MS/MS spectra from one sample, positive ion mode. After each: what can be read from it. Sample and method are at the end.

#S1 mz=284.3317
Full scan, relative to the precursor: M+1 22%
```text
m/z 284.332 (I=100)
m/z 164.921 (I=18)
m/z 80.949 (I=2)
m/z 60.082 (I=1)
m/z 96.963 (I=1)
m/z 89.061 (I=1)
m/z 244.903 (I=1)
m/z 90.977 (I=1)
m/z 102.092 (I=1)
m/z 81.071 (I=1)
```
Best ion formula, uncertain: C19H42N+. This spectrum alone may not be enough to confirm it. RT = 3.9 min CE 27.5.

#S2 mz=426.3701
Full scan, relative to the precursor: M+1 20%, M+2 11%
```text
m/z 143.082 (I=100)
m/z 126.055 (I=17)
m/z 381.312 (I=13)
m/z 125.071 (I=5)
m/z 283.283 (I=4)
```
Tentative formulas, best first: C24H48N3O3+ (76% of fragment height). If right, neutral C24H47N3O3, [M+H]+. Under C24H48N3O3+: main product ions: 381.312 C22H41N2O3+, 143.082 C6H11N2O2+, 126.055 C6H8NO2+, 125.071 C6H9N2O+. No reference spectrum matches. RT = 3.9 min CE 27.5.

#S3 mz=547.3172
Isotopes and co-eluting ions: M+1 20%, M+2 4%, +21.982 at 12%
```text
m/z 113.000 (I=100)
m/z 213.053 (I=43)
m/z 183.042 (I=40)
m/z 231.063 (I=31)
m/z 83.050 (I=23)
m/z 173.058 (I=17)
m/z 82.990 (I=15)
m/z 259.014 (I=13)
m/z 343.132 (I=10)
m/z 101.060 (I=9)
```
Best ion formula, uncertain: C24H53O9P2+. Confidence 0.50. RT = 3.9 min CE 27.5.
Peaks:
  82.990 H4O3P+
  83.050 C5H7O+
  101.060 C5H9O2+
  113.000 CH6O4P+
  173.058 C4H14O5P+
  183.042 C5H12O5P+
  213.053 C6H14O6P+
  259.014 C6H13O7P2+

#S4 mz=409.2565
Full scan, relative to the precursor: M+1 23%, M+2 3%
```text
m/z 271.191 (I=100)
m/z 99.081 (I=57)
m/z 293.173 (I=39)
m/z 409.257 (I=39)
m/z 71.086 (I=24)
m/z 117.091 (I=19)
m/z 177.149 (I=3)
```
[M+Na]+ of C21H38O6, probably Tricaproin (C6:0), CCCCCC(=O)OCC(COC(=O)CCCCC)OC(=O)CCCCC. Confidence 0.71. RT = 3.9 min CE 27.5.
Peaks:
  71.086 C5H11+ (*CCCCC)
  99.081 C6H11O+ (*C(=O)CCCCC)
  117.091 C6H13O2+ (*OC(=O)CCCCC)
  271.191 C15H27O4+
  293.173 C15H26NaO4+
  409.257 C21H38NaO6+ precursor
Candidates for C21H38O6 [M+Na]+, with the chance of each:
  Tricaproin (C6:0), CCCCCC(=O)OCC(COC(=O)CCCCC)OC(=O)CCCCC: 71%
  2,3-bis(2-methylpentanoyloxy)propyl 2-methylpentanoate, CCCC(C)C(=O)OCC(COC(=O)C(C)CCC)OC(=O)C(C)CCC: 4%
  2,3-bis(2-ethylbutanoyloxy)propyl 2-ethylbutanoate, CCC(CC)C(=O)OCC(COC(=O)C(CC)CC)OC(=O)C(CC)CC: 4%
  other: 21%

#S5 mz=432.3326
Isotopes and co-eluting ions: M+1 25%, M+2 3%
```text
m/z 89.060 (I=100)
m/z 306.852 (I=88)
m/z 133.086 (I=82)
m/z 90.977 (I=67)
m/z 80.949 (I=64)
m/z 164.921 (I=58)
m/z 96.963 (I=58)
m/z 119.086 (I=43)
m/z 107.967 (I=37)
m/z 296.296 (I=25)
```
Low-mass fragments fit 133.086 C6H13O3+, 119.086 C9H11+, 89.060 C4H9O2+. Often a marker: 133.086 (polyethylene glycol unit), 89.060 (polyethylene glycol unit); isomers are possible. No formula scored well. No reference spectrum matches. RT = 3.9 min CE 27.5.

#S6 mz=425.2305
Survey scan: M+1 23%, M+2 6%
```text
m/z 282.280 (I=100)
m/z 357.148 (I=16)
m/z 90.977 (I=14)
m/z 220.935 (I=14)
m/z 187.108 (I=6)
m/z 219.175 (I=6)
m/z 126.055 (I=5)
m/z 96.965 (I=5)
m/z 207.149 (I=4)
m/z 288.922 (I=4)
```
The ion is C21H38KO6+. This ion alone may not settle the call. Much of the strong signal is not assigned to this ion. RT = 3.9 min CE 27.5.

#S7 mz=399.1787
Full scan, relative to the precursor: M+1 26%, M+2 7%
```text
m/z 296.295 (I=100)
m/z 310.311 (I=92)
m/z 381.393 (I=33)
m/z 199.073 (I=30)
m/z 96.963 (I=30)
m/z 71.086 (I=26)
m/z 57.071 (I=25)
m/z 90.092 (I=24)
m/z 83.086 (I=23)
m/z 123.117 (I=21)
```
The ion is C18H32KO7+. This ion alone may not settle the call. Much of the strong signal is not assigned to this ion. RT = 4.0 min CE 27.5.

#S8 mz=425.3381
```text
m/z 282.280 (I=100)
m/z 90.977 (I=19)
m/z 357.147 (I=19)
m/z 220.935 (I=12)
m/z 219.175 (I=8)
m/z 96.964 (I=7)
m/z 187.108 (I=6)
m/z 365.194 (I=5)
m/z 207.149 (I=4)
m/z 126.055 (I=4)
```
Tentative formulas, best first: C24H45N2O4+ (39% of fragment height). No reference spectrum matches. The spectrum may be mixed. RT = 4.0 min CE 27.5.

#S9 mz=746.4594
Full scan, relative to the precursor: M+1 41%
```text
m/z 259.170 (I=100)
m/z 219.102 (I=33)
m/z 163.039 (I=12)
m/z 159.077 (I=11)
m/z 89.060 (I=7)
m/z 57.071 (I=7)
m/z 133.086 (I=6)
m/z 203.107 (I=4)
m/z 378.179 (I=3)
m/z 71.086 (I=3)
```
Low-mass fragments fit 159.077 C6H11N2O3+, 133.086 C6H13O3+, 89.060 C4H9O2+. Tentative formulas, best first: C40H64N3O10+ (81% of fragment height). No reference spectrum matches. RT = 4.0 min CE 27.5.

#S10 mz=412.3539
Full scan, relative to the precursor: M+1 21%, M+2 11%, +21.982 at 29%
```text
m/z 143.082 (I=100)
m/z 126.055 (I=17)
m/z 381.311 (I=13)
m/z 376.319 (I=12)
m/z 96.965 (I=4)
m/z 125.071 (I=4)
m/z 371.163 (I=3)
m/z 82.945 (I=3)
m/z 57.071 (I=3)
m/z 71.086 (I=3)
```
Best ion formula, uncertain: C23H46N3O3+. Confidence 0.53. RT = 4.0 min CE 27.5.
Peaks:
  126.055 C6H8NO2+
  143.082 C6H11N2O2+

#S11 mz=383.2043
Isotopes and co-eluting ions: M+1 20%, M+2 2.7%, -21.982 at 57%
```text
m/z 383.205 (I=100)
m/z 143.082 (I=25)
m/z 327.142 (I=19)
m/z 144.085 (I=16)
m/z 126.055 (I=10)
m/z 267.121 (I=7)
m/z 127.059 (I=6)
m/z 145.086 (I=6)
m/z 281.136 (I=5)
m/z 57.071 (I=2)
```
The ion is C18H32NaO7+. This scan alone may not settle the call. RT = 4.0 min CE 27.5.

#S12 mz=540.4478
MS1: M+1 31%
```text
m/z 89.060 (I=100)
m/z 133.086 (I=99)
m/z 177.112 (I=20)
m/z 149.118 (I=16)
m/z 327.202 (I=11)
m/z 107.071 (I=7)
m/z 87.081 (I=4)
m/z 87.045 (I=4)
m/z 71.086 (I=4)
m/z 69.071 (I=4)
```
[M+NH4]+ of C28H58O8; a weak lead is CCCCCCCCCCCCCCOCCOCCOCCOCCOCCOCCOCCO or something close to it. Confidence 0.58. RT = 4.0 min CE 27.5.
Peaks:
  87.081 C5H11O+
  107.071 C4H11O3+
  149.118 C7H17O3+
Candidates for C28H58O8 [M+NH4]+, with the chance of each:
  CCCCCCCCCCCCCCOCCOCCOCCOCCOCCOCCOCCO: 58%
  other: 42%

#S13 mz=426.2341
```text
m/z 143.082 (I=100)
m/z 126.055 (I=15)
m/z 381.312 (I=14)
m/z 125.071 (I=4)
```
Low-mass fragments fit 143.082 C6H11N2O2+, 126.055 C6H8NO2+. No formula scored well. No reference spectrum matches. The spectrum may be mixed. RT = 4.0 min CE 27.5.

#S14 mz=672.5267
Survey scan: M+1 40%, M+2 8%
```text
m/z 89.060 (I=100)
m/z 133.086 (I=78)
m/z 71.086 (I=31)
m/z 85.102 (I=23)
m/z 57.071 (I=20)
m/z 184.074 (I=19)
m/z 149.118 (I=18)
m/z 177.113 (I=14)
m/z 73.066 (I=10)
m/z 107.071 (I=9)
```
[M+NH4]+ of C34H70O11; a weak lead is CCCCCCCCCCCCCCOCCOCCOCCOCCOCCOCCOCCOCCOCCOCCO or something close to it. Confidence 0.58. RT = 4.0 min CE 27.5.
Peaks:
  57.071 C4H9+
  71.086 C5H11+
  73.066 C4H9O+
  85.102 C6H13+
  89.060 C4H9O2+
  107.071 C4H11O3+
  133.086 C6H13O3+
  149.118 C7H17O3+
  177.113 C8H17O4+
  184.074 C9H12O4+•
Candidates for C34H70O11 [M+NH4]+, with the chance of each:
  CCCCCCCCCCCCCCOCCOCCOCCOCCOCCOCCOCCOCCOCCOCCO: 58%
  other: 42%

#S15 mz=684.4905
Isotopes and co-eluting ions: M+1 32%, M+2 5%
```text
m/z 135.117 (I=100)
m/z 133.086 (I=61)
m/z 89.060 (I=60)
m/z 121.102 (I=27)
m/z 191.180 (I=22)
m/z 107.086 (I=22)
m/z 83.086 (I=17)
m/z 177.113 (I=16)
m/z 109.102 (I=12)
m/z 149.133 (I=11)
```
C34H70NO12+; most likely C34H66O12 as [M+NH4]+. No structure assigned. Confidence 0.70. RT = 4.0 min CE 27.5.
Peaks:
  83.086 C6H11+
  89.060 C4H9O2+
  107.086 C8H11+
  109.102 C8H13+
  121.102 C9H13+
  133.086 C6H13O3+
  135.117 C10H15+
  149.133 C11H17+
  177.113 C8H17O4+
  191.180 C14H23+
Candidates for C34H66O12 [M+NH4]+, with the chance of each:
  CC(C)CC(C)(C#CC(C)(CC(C)C)OCCOCCOCCOCCOCCO)OCCOCCOCCOCCOCCO: 35%
  other: 65%

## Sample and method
Species: Homo sapiens
Mass spectrometer: Thermo Q Exactive Orbitrap
Extract: acetonitrile phase (polar lipids)
Material: adipose tissue
Clinical group: healthy
Run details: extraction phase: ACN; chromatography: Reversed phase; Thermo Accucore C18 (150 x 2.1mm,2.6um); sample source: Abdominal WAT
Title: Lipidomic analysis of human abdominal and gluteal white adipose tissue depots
